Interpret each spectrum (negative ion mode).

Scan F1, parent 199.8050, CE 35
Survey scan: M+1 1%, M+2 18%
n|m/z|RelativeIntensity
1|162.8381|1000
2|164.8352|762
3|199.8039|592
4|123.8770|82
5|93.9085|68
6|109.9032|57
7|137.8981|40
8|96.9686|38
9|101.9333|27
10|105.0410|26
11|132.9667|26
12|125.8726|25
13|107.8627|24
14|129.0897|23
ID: Likely inorganic or metal-containing ion. Estimated probability 0.80. Eluted at 765 s.

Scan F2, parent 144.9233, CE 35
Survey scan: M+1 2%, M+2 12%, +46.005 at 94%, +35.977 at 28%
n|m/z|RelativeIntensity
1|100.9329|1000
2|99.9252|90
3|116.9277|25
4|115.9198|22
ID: Likely inorganic or metal-containing ion. Estimated probability 0.80. Eluted at 765 s.

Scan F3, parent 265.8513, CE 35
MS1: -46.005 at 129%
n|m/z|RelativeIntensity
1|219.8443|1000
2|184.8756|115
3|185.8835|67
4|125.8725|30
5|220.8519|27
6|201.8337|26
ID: Likely inorganic or metal-containing ion. Estimated probability 0.80. Eluted at 765 s.

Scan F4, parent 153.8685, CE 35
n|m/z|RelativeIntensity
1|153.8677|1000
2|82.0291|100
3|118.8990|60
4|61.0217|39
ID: Likely inorganic or metal-containing ion. This scan alone may not settle the call. Estimated probability 0.78. Eluted at 765 s.

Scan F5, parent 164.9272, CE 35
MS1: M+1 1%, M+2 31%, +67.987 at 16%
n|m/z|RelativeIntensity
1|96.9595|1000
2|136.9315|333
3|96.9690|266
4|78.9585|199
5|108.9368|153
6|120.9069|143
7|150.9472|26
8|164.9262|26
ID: Likely inorganic or metal-containing ion. Estimated probability 0.80. Eluted at 766 s.

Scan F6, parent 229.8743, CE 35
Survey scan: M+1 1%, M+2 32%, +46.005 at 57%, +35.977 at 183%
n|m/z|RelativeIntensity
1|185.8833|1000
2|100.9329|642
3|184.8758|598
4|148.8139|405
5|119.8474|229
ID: Likely inorganic or metal-containing ion. Estimated probability 0.80. Eluted at 766 s.

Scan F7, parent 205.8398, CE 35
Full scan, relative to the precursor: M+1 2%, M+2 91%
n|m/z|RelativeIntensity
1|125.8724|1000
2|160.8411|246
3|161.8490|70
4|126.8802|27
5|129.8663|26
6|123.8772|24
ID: Likely inorganic or metal-containing ion. Estimated probability 0.80. Eluted at 766 s.

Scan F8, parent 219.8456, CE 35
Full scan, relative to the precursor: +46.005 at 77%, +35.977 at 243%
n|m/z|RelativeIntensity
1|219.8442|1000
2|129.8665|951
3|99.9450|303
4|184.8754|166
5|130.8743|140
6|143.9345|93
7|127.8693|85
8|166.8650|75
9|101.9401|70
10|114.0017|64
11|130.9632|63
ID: Likely inorganic or metal-containing ion. Estimated probability 0.80. Eluted at 766 s.

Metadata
Organism or sample type: Homo sapiens
Instrument: Thermo Fusion Tribrid Orbitrap
Study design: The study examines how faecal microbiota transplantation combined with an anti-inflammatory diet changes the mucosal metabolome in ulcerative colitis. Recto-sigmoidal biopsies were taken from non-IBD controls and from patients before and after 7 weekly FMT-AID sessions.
Sample metadata: treatment: before FMT-AID; clinical group: ulcerative colitis; material: colon biopsy; sample source: Biopsy; factor: Pre-FMT
Project: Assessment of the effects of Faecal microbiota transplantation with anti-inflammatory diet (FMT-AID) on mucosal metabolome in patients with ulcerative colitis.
